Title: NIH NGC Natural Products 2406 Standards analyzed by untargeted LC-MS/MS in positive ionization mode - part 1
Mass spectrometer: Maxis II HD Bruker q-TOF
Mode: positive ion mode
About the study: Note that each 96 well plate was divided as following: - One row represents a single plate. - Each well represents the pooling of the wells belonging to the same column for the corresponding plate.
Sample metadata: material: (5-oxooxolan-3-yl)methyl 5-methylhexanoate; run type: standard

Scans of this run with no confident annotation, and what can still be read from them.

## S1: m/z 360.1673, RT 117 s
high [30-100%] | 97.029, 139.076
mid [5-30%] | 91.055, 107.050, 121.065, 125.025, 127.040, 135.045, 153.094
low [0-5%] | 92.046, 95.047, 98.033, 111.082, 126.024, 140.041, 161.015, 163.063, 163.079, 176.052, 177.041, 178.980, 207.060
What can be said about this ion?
Best ion formula, uncertain: C16H26NO8+. (p = 0.53).
Assigned peaks: 139.076: C8H11O2+; 135.045: C8H7O2+; 127.040: C6H7O3+; 125.025: C6H5O3+; 121.065: C8H9O+; 111.082: C7H11O+; 107.050: C7H7O+; 97.029: C5H5O2+; 91.055: C7H7+

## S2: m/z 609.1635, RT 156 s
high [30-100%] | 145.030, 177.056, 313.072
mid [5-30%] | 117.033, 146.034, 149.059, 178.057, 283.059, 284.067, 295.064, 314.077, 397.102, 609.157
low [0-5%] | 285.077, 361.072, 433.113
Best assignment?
[M+H]+ of C31H28O13; a weak lead is Vitexin 2''-O-(E)-ferulate, COc1cc(C=CC(=O)OC2C(c3c(O)cc4oc(-c5ccc(O)cc5)cc(=O)c4c3O)OC(CO)C(O)C2O)ccc1O or something close to it. Class: Flavonoids. (p = 0.52).
Assigned peaks: 609.157: C31H29O13+ (precursor); 313.072: C17H13O6+; 295.064: C10H15O10+; 283.059: C16H11O5+; 177.056: C10H9O3+; 149.059: C9H9O2+; 145.030: C9H5O2+; 117.033: C8H5O+
Chance of each structure for C31H28O13 [M+H]+: COc1cc(C=CC(=O)OC2C(c3c(O)cc(O)c4c(=O)cc(-c5ccc(O)cc5)oc34)OC(CO)C(O)C2O)ccc1O, p=26%; Vitexin 2''-O-(E)-ferulate, COc1cc(C=CC(=O)OC2C(c3c(O)cc4oc(-c5ccc(O)cc5)cc(=O)c4c3O)OC(CO)C(O)C2O)ccc1O, p=7%; not listed, p=67%

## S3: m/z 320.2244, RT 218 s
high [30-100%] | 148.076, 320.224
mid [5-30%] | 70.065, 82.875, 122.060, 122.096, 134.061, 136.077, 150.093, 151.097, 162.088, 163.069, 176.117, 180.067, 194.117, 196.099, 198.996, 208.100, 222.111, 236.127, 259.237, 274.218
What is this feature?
Best ion formula, uncertain: C19H30NO3+. (p = 0.57).
Assigned peaks: 320.224: C19H30NO3+ (precursor); 274.218: C18H28NO+ loss of CH2O2; 236.127: C13H18NO3+ loss of C6H12; 222.111: C12H16NO3+ loss of C7H14; 194.117: C11H16NO2+; 180.067: C9H10NO3+; 148.076: C9H10NO+; 136.077: C8H10NO+; 134.061: C8H8NO+; 122.096: C8H12N+; 122.060: C7H8NO+; 70.065: C4H8N+

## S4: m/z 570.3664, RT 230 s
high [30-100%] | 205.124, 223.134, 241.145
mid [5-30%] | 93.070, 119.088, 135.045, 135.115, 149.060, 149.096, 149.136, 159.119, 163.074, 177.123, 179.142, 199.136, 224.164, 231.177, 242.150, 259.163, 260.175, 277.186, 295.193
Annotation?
Best ion formula, uncertain: C30H52NO9+. A better scan would help confirm this. (p = 0.78).
Assigned peaks: 295.193: C17H27O4+; 241.145: C13H21O4+; 231.177: C16H23O+; 224.164: C13H22NO2+; 223.134: C13H19O3+; 205.124: C13H17O2+; 179.142: C12H19O+; 163.074: C10H11O2+; 149.096: C10H13O+; 149.060: C9H9O2+; 135.115: C10H15+; 135.045: C8H7O2+; 93.070: C7H9+
Chance of each structure for C30H53NO10 [M+H-H2O]+: CCCCC(C)C(=O)C(CC(C)CCCCCCC(O)CC(O)C(C)NC(C)=O)OC(=O)CC(CC(=O)O)C(=O)O, p=30%; not listed, p=70%

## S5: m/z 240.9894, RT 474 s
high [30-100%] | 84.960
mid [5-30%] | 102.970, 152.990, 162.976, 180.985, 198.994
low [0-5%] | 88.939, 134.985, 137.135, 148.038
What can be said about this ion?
Reads as inorganic or metal-containing ion. (p = 0.80)

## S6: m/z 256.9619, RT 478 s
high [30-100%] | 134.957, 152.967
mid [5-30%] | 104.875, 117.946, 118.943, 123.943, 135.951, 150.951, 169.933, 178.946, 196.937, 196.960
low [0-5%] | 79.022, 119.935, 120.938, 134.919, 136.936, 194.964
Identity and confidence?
Reads as inorganic or metal-containing ion. (p = 0.80)
